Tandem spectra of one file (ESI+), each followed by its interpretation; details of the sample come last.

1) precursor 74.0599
74.060=999 "C3H8NO+ precursor"
70.065=22
57.070=22
57.034=312 "C3H5O+"
56.050=832 "C3H6N+"
-> Tentatively Aminoacetone, CC(=O)CN (C3H7NO, [M+H]+). RT 6.1 min.
Structure candidates for C3H7NO [M+H]+, most likely first: Aminoacetone, CC(=O)CN: 0.52 | something else: 0.48

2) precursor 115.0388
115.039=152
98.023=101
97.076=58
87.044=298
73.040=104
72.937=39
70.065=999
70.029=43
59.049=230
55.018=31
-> Mass differences fit CO to 87.044. Low-mass fragments fit 87.044 C4H7O2+, 73.040 C2H5N2O+, 59.049 C3H7O+. RT 6.1 min.

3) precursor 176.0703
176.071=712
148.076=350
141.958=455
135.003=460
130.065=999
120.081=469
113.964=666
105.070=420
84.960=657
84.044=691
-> The ion is C10H10NO2+. RT 6.1 min.

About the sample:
Source: Mus musculus
MS platform: Q Exactive
Setting: duodenum
Material: small intestine tissue
Treatment: Trypanosoma cruzi infection
Health: Chagas disease
Time: 12 days post infection
Distance from anus: 50 cm
Method: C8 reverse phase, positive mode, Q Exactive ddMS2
Dataset: Mice GIMap Small-Intestine Positive
